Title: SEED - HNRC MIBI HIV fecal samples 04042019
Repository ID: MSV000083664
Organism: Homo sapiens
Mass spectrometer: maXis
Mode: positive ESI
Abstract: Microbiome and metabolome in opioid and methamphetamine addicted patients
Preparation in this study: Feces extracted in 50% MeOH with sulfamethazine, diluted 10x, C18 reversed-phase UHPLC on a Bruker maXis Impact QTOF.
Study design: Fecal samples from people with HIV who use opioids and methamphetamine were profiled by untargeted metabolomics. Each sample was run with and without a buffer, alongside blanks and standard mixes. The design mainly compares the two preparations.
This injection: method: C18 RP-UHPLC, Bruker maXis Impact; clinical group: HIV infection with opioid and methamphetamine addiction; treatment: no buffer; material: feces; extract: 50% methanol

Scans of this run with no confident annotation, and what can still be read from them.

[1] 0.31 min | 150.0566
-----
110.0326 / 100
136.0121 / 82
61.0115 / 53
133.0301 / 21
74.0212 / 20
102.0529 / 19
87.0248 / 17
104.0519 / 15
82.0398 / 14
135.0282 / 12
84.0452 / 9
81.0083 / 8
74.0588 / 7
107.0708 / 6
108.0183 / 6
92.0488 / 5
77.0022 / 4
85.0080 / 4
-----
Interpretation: Ion formula probably C5H12NO2S+. A better scan would help confirm this. Much of the strong signal is not assigned to this ion.

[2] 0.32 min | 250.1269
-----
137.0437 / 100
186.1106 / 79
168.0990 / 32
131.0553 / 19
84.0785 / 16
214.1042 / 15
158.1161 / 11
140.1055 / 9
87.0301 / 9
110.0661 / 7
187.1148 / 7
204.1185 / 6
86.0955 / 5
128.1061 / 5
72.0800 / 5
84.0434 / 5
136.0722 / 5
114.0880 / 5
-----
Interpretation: Ion formula probably C10H20NO6+. Estimated probability 0.69.
Ranked candidates for C10H19NO6 [M+H]+: CC(C)C(NCC(=O)C(O)C(O)CO)C(=O)O, p=41%; other, p=59%
Peak formulas, by exact mass: 214.1042: C10H16NO4+ (2 H2O lost); 204.1185: C9H18NO4+ (CH2O2 lost); 186.1106: C9H16NO3+ (CH2O2 + H2O lost); 168.0990: C9H14NO2+ (CH6O4 lost); 158.1161: C8H16NO2+ (C2H4O4 lost); 140.1055: C8H14NO+; 137.0437: C4H9O5+; 128.1061: C7H14NO+; 86.0955: C5H12N+; 84.0785: C5H10N+; 84.0434: C4H6NO+; 72.0800: C4H10N+

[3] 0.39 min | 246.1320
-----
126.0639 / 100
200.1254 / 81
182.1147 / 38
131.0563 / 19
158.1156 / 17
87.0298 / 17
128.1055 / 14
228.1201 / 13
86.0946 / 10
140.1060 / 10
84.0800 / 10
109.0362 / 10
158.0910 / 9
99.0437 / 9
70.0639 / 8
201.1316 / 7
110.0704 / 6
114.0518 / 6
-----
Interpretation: The ion is C11H20NO5+. Likely class: Carboxylic acids and derivatives. Estimated probability 0.99.
Peak formulas, by exact mass: 228.1201: C11H18NO4+ (H2O lost); 200.1254: C10H18NO3+ (CH2O2 lost); 182.1147: C10H16NO2+ (CH2O2 + H2O lost); 158.1156: C8H16NO2+ (C3H4O3 lost); 140.1060: C8H14NO+; 128.1055: C7H14NO+; 114.0518: C5H8NO2+; 99.0437: C5H7O2+; 86.0946: C5H12N+; 84.0800: C5H10N+; 70.0639: C4H8N+

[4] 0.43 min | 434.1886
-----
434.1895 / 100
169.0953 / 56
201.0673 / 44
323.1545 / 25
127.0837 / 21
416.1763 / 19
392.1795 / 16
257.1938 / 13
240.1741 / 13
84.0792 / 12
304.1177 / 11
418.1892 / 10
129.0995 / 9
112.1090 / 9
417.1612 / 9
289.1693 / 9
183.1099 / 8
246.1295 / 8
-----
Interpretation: Likely formula C17H31N5O4S2 ([M+H]+, ion C17H32N5O4S2+). A better scan would help confirm this. Estimated probability 0.76.
Peak formulas, by exact mass: 434.1895: C17H32N5O4S2+ (precursor); 417.1612: C17H29N4O4S2+ (NH3 lost); 416.1763: C17H30N5O3S2+ (H2O lost); 323.1545: C12H27N4O2S2+; 304.1177: C14H18N5OS+; 289.1693: C12H25N4O2S+; 257.1938: C12H25N4O2+; 240.1741: C14H26NS+; 183.1099: C9H15N2O2+; 169.0953: C8H13N2O2+; 112.1090: C7H14N+; 84.0792: C5H10N+

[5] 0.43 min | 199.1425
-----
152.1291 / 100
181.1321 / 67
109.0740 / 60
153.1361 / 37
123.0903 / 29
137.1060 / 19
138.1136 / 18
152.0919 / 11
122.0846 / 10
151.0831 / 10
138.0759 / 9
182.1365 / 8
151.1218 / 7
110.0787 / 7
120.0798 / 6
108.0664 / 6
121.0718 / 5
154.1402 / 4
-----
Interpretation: Likely formula C10H18N2O2 ([M+H]+, ion C10H19N2O2+). Likely class: Azoles. Estimated probability 0.81.
Peak formulas, by exact mass: 181.1321: C10H17N2O+ (H2O lost); 153.1361: C9H17N2+ (CH2O2 lost); 151.1218: C9H15N2+ (CH4O2 lost); 151.0831: C8H11N2O+ (C2H8O lost); 137.1060: C8H13N2+ (C2H6O2 lost); 123.0903: C7H11N2+ (C3H8O2 lost); 120.0798: C8H10N+ (C2H9NO2 lost); 109.0740: C6H9N2+ (C4H10O2 lost)

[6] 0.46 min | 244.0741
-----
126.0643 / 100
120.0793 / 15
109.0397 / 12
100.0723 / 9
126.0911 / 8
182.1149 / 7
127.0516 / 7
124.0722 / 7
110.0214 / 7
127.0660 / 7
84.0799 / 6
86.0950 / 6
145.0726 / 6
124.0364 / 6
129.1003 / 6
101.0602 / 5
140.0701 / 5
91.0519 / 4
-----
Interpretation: [M+H]+ of C9H13N3O3S, probably Cc1cn(C2CSC(CO)O2)c(=O)nc1N. Estimated probability 0.70.
Ranked candidates for C9H13N3O3S [M+H]+: Cc1cn(C2CSC(CO)O2)c(=O)nc1N, p=70%; other, p=30%
Peak formulas, by exact mass: 140.0701: C7H10NO2+; 129.1003: C6H13N2O+; 126.0911: C7H12NO+; 126.0643: C5H8N3O+ from *n1cc(C)c(N)nc1=O; 124.0364: C6H6NO2+; 120.0793: C8H10N+; 110.0214: C5H4NO2+; 109.0397: C5H5N2O+; 101.0602: C5H9O2+; 91.0519: C7H7+; 86.0950: C5H12N+; 84.0799: C5H10N+

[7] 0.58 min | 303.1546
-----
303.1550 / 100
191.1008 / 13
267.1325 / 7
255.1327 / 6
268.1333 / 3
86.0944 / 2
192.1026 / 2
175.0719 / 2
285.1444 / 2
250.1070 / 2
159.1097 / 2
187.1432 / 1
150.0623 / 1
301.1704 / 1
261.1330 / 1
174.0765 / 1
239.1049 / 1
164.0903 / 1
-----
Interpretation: Likely formula C14H18N6O2 ([M+H]+, ion C14H19N6O2+). A better scan would help confirm this. Estimated probability 0.85.
Ranked candidates for C14H18N6O2 [M+H]+: Nc1nc(NC2CC2)c2ncn(C=C3CC3(CO)CO)c2n1, p=25%; C=CCNc1nc(N)nc2c1ncn2C=C1CC1(CO)CO, p=4%; other, p=71%
Peak formulas, by exact mass: 303.1550: C14H19N6O2+ (precursor); 285.1444: C14H17N6O+ (H2O lost); 267.1325: C14H15N6+ (2 H2O lost); 261.1330: C13H17N4O2+ (CH2N2 lost); 255.1327: C13H15N6+ (CH4O2 lost); 250.1070: C14H12N5+ (2 H2O + NH3 lost); 191.1008: C8H11N6+; 174.0765: C8H8N5+; 164.0903: C7H10N5+; 86.0944: C5H12N+

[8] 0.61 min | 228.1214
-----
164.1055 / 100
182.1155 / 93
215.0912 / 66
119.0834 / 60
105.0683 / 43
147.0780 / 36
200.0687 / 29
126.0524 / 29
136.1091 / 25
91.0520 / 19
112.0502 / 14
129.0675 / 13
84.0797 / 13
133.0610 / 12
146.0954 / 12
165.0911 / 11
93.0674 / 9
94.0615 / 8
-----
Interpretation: Likely formula C11H17NO4 ([M+H]+, ion C11H18NO4+). Likely class: Carboxylic acids and derivatives. Estimated probability 0.75.
Peak formulas, by exact mass: 182.1155: C10H16NO2+ (CH2O2 lost); 165.0911: C10H13O2+ (CH5NO2 lost); 164.1055: C10H14NO+ (CH2O2 + H2O lost); 147.0780: C10H11O+ (CH7NO3 lost); 146.0954: C10H12N+ (CH6O4 lost); 136.1091: C9H14N+ (C2H4O4 lost); 129.0675: C10H9+ (CH9NO4 lost); 126.0524: C6H8NO2+; 119.0834: C9H11+; 105.0683: C8H9+; 93.0674: C7H9+; 91.0520: C7H7+; 84.0797: C5H10N+

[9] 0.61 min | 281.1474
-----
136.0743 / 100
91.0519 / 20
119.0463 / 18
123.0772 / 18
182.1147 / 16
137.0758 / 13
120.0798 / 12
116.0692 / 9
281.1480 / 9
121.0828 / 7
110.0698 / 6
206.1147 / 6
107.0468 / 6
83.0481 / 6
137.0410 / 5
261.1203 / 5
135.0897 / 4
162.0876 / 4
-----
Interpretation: Tentatively Tyrosyl-Valine, CC(C)C(NC(=O)C(N)Cc1ccc(O)cc1)C(=O)O or a related isomer (C14H20N2O4, [M+H]+). Likely class: Carboxylic acids and derivatives. Estimated probability 0.51.
Ranked candidates for C14H20N2O4 [M+H]+: Tyrosyl-Valine, CC(C)C(NC(=O)C(N)Cc1ccc(O)cc1)C(=O)O, p=51%; Val-Tyr, CC(C)C(N)C(=O)NC(Cc1ccc(O)cc1)C(=O)O, p=4%; other, p=45%
Peak formulas, by exact mass: 206.1147: C12H16NO2+ (C2H5NO2 lost); 182.1147: C10H16NO2+ (C4H5NO2 lost); 136.0743: C8H10NO+; 135.0897: C8H11N2+; 123.0772: C8H11O+; 121.0828: C5H13O3+; 120.0798: C8H10N+; 119.0463: C8H7O+; 116.0692: C5H10NO2+; 107.0468: C7H7O+; 91.0519: C7H7+; 83.0481: C5H7O+

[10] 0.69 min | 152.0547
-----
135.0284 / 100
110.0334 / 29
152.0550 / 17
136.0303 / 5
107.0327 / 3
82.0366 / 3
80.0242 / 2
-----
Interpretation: Ion formula probably C5H6N5O+. A better scan would help confirm this. Estimated probability 0.82.
Peak formulas, by exact mass: 152.0550: C5H6N5O+ (precursor); 135.0284: C5H3N4O+ (NH3 lost); 110.0334: C4H4N3O+ (CH2N2 lost)

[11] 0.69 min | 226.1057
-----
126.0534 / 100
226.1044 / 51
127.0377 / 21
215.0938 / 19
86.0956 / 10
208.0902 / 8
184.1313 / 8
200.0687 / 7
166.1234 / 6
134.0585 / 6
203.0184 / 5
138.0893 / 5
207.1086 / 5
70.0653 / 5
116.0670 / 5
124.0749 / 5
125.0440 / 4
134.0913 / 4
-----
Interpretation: Ion formula probably C11H16NO4+. A better scan would help confirm this. Estimated probability 0.73.
Peak formulas, by exact mass: 226.1044: C11H16NO4+ (precursor); 138.0893: C8H12NO+ (C3H4O3 lost); 134.0585: C8H8NO+ (C3H8O3 lost); 127.0377: C6H7O3+ (C5H9NO lost); 126.0534: C6H8NO2+; 124.0749: C7H10NO+; 86.0956: C5H12N+; 70.0653: C4H8N+

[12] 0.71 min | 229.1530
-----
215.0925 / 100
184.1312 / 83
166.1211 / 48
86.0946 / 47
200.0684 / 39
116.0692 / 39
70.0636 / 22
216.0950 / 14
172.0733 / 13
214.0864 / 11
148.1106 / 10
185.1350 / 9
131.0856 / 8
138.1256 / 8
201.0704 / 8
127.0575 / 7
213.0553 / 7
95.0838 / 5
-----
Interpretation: Likely formula C11H20N2O3 ([M+H]+, ion C11H21N2O3+). A better scan would help confirm this. Estimated probability 0.80.
Ranked candidates for C11H20N2O3 [M+H]+: H-Ile-Pro-OH, CCC(C)C(N)C(=O)N1CCCC1C(=O)O, p=17%; Leucylproline, CC(C)CC(N)C(=O)N1CCCC1C(=O)O, p=7%; other, p=76%
Peak formulas, by exact mass: 184.1312: C10H18NO2+ (CH3NO lost); 166.1211: C10H16NO+ (CH5NO2 lost); 148.1106: C10H14N+ (CH7NO3 lost); 138.1256: C9H16N+ (C2H5NO3 lost); 131.0856: C10H11+ (CH10N2O3 lost); 116.0692: C5H10NO2+; 95.0838: C7H11+; 86.0946: C5H12N+; 70.0636: C4H8N+

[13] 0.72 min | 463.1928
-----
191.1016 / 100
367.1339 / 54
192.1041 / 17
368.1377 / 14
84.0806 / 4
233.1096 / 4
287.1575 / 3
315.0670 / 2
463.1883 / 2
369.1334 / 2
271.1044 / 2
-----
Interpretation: Tentatively O=C(O)C1OC(Nc2nc(NC3CC3)c3ncn(C4C=CC(CO)C4)c3n2)C(O)C(O)C1O or a related isomer (C20H26N6O7, [M+H]+). Estimated probability 0.51.
Ranked candidates for C20H26N6O7 [M+H]+: O=C(O)C1OC(Nc2nc(NC3CC3)c3ncn(C4C=CC(CO)C4)c3n2)C(O)C(O)C1O, p=41%; abacavir 5'-glucuronide, Nc1nc(NC2CC2)c2ncn(C3C=CC(COC4OC(C(=O)O)C(O)C(O)C4O)C3)c2n1, p=24%; other, p=35%
Peak formulas, by exact mass: 463.1883: C20H27N6O7+ (precursor); 84.0806: C5H10N+

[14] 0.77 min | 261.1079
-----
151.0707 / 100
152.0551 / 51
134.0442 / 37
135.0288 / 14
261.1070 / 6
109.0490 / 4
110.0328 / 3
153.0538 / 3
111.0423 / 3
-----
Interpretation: Likely formula C11H12N6O2 ([M+H]+, ion C11H13N6O2+). Estimated probability 0.78.
Ranked candidates for C11H12N6O2 [M+H]+: Nc1nc(N)c2ncn(C3C=CC(C(=O)O)C3)c2n1 (in silico), p=19%; other, p=81%
Peak formulas, by exact mass: 261.1070: C11H13N6O2+ (precursor); 152.0551: C5H6N5O+; 135.0288: C5H3N4O+; 134.0442: C5H4N5+; 109.0490: C4H5N4+

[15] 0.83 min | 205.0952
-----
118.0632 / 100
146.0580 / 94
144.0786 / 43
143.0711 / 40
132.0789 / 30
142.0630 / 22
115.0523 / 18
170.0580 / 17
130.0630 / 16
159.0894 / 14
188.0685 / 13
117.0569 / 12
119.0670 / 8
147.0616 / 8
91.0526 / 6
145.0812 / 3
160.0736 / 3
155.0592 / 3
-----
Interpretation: [M+H]+ of C11H12N2O2, probably Tryptophan, NC(Cc1c[nH]c2ccccc12)C(=O)O. Likely class: Indoles and derivatives. Estimated probability 0.72.
Ranked candidates for C11H12N2O2 [M+H]+: Tryptophan, NC(Cc1c[nH]c2ccccc12)C(=O)O, p=72%; other, p=28%
Peak formulas, by exact mass: 188.0685: C11H10NO2+ (NH3 lost); 170.0580: C11H8NO+ (H2O + NH3 lost); 159.0894: C10H11N2+ tryptophan immonium; 146.0580: C9H8NO+ (C2H5NO lost); 144.0786: C10H10N+ (CH3NO2 lost); 142.0630: C10H8N+ (CH5NO2 lost); 132.0789: C9H10N+ from *Cc1c[nH]c2ccccc12; 130.0630: C9H8N+ indolylmethyl (quinolinium); 118.0632: C8H8N+ from *c1c[nH]c2ccccc12; 115.0523: C9H7+ (C2H6N2O2 lost); 91.0526: C7H7+

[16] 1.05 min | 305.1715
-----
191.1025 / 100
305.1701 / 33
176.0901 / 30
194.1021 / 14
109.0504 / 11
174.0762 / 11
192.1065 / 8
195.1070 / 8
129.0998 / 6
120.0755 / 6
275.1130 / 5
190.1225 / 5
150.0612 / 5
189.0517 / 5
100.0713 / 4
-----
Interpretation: Ion formula probably C14H21N6O2+. Estimated probability 0.65.
Ranked candidates for C14H20N6O2 [M+H]+: Nc1nc(NC2CC2)c2ncn(C3CC(O)C(CO)C3)c2n1, p=10%; Nc1nc(NC2CC2)c2ncn(C3CC(CO)CC3O)c2n1, p=4%; other, p=86%
Peak formulas, by exact mass: 305.1701: C14H21N6O2+ (precursor); 194.1021: C8H12N5O+; 176.0901: C8H10N5+; 174.0762: C8H8N5+; 129.0998: C6H13N2O+; 120.0755: C3H10N3O2+; 109.0504: C4H5N4+

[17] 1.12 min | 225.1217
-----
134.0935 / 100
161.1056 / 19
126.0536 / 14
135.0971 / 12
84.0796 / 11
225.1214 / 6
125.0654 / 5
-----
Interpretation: Ion formula probably C11H17N2O3+. Estimated probability 0.63.
Peak formulas, by exact mass: 225.1214: C11H17N2O3+ (precursor); 161.1056: C10H13N2+ (CH2O2 + H2O lost); 134.0935: C9H12N+ (C2H5NO3 lost); 126.0536: C6H8NO2+ (C5H9NO lost); 84.0796: C5H10N+

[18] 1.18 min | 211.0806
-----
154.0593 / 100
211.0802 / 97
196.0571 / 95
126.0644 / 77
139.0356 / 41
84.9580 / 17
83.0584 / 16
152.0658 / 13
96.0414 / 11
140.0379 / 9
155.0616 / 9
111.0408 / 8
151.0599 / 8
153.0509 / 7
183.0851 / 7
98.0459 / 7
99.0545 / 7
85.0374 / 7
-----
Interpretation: Tentatively 1,3,7-trimethyluric acid, Cn1c(=O)c2c(nc(O)n2C)n(C)c1=O or a related isomer (C8H10N4O3, [M+H]+). Likely class: Imidazopyrimidines. Estimated probability 0.70.
Ranked candidates for C8H10N4O3 [M+H]+: 1,3,7-trimethyluric acid, Cn1c(=O)c2c(nc(O)n2C)n(C)c1=O, p=30%; 1,7,9-trimethyl-3H-purine-2,6,8-trione, Cn1c(=O)[nH]c2c(c1=O)n(C)c(=O)n2C, p=9%; 1,3,9-trimethyluric acid, Cn1c(=O)c2[nH]c(=O)n(C)c2n(C)c1=O, p=6%; 8-methoxy-3,7-dimethylpurine-2,6-dione, COc1nc2c(c(O)nc(=O)n2C)n1C (in silico), p=4%; 2-methoxy-1,7-dimethyl-9H-purine-6,8-dione, COc1nc2nc(O)n(C)c2c(=O)n1C (in silico), p=4%; other, p=47%
Peak formulas, by exact mass: 211.0802: C8H11N4O3+ (precursor); 183.0851: C7H11N4O2+ (CO lost); 154.0593: C6H8N3O2+ (C2H3NO lost); 151.0599: C6H7N4O+ (C2H4O2 lost); 126.0644: C5H8N3O+ (C3H3NO2 lost); 99.0545: C4H7N2O+; 85.0374: C3H5N2O+; 83.0584: C4H7N2+

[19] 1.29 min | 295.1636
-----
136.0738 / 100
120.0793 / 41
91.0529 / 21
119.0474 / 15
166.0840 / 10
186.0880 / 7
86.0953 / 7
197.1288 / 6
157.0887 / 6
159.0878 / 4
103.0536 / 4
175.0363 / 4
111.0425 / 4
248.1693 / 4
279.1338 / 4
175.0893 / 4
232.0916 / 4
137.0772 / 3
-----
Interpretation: [M+H]+ of C15H22N2O4; probably H-Tyr-Leu-OH, CC(C)CC(NC(=O)C(N)Cc1ccc(O)cc1)C(=O)O or a near isomer. Likely class: Carboxylic acids and derivatives. A better scan would help confirm this. Estimated probability 0.83.
Ranked candidates for C15H22N2O4 [M+H]+: H-Tyr-Leu-OH, CC(C)CC(NC(=O)C(N)Cc1ccc(O)cc1)C(=O)O, p=33%; H-Tyr-Ile-OH, CCC(C)C(NC(=O)C(N)Cc1ccc(O)cc1)C(=O)O, p=8%; other, p=59%
Peak formulas, by exact mass: 186.0880: C12H12NO+; 166.0840: C9H12NO2+; 136.0738: C8H10NO+; 120.0793: C8H10N+; 119.0474: C8H7O+; 91.0529: C7H7+; 86.0953: C5H12N+

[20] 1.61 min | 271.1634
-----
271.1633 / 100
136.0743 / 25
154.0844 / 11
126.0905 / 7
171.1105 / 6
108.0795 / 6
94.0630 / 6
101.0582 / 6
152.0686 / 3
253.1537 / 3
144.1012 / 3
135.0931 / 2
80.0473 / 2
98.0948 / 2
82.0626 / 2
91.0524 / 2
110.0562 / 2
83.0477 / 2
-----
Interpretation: Likely formula C13H22N2O4 ([M+H]+, ion C13H23N2O4+). Estimated probability 0.77.
Ranked candidates for C13H22N2O4 [M+H]+: O=C(O)CCCCN=CCC=NCCCCC(=O)O (in silico), p=10%; other, p=90%
Peak formulas, by exact mass: 271.1633: C13H23N2O4+ (precursor); 253.1537: C13H21N2O3+ (H2O lost); 171.1105: C8H15N2O2+; 154.0844: C8H12NO2+; 152.0686: C8H10NO2+; 144.1012: C7H14NO2+; 136.0743: C8H10NO+; 126.0905: C7H12NO+; 108.0795: C7H10N+; 101.0582: C5H9O2+; 98.0948: C6H12N+; 94.0630: C6H8N+; 91.0524: C7H7+; 83.0477: C5H7O+; 82.0626: C5H8N+; 80.0473: C5H6N+

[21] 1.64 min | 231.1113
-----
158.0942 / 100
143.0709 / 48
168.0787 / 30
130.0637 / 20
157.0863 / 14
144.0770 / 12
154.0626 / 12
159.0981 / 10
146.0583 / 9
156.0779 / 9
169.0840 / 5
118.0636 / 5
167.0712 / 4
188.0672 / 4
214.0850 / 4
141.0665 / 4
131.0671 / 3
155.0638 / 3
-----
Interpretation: [M+H]+ of C13H14N2O2, probably Tetrahydroharman-3-carboxylic acid, CC1NC(C(=O)O)Cc2c1[nH]c1ccccc21. Likely class: Harmala alkaloids. Estimated probability 0.73.
Ranked candidates for C13H14N2O2 [M+H]+: Tetrahydroharman-3-carboxylic acid, CC1NC(C(=O)O)Cc2c1[nH]c1ccccc21, p=73%; CC1c2c([nH]c3ccccc23)CNC1C(=O)O, p=4%; other, p=23%
Peak formulas, by exact mass: 214.0850: C13H12NO2+ (NH3 lost); 188.0672: C11H10NO2+ (C2H5N lost); 168.0787: C12H10N+ (CH5NO2 lost); 158.0942: C11H12N+ (C2H3NO2 lost); 156.0779: C11H10N+ (C2H5NO2 lost); 154.0626: C11H8N+ (C2H7NO2 lost); 146.0583: C9H8NO+ (C4H7NO lost); 130.0637: C9H8N+ indolylmethyl (quinolinium); 118.0636: C8H8N+

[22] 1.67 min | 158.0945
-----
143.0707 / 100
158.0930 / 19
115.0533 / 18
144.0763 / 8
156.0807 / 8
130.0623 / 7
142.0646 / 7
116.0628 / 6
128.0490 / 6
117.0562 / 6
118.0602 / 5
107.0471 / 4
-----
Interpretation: Likely formula C11H11N ([M+H]+, ion C11H12N+). Estimated probability 0.79.
Peak formulas, by exact mass: 158.0930: C11H12N+ (precursor); 142.0646: C10H8N+ (CH4 lost); 130.0623: C9H8N+ (C2H4 lost); 128.0490: C9H6N+ (C2H6 lost); 115.0533: C9H7+ (C2H5N lost)

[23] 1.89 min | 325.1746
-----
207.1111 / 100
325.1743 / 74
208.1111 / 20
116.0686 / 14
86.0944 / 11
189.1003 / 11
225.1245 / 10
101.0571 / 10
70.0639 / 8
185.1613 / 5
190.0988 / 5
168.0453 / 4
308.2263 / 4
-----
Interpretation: Ion formula probably C16H25N2O5+. A better scan would help confirm this. Estimated probability 0.79.
Peak formulas, by exact mass: 325.1743: C16H25N2O5+ (precursor); 208.1111: C15H14N+; 207.1111: C11H15N2O2+; 189.1003: C11H13N2O+; 185.1613: C10H21N2O+; 116.0686: C5H10NO2+; 101.0571: C5H9O2+; 86.0944: C5H12N+; 70.0639: C4H8N+

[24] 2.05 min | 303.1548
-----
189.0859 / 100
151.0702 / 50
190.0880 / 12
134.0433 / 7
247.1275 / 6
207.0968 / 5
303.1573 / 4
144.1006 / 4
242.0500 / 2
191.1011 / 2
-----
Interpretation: Likely formula C14H18N6O2 ([M+H]+, ion C14H19N6O2+). Likely class: Nucleoside and nucleotide analogues. Estimated probability 0.79.
Peak formulas, by exact mass: 247.1275: C11H15N6O+ (C3H4O lost); 207.0968: C8H11N6O+ (C6H8O lost); 189.0859: C8H9N6+; 134.0433: C5H4N5+

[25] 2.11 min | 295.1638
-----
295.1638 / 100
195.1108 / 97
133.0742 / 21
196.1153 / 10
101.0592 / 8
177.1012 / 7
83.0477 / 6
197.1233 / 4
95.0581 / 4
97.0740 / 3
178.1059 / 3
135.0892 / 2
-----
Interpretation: Ion formula probably C15H23N2O4+. Estimated probability 0.61.
Peak formulas, by exact mass: 295.1638: C15H23N2O4+ (precursor); 195.1108: C10H15N2O2+; 177.1012: C10H13N2O+; 133.0742: C8H9N2+; 101.0592: C5H9O2+; 95.0581: C5H7N2+; 83.0477: C5H7O+
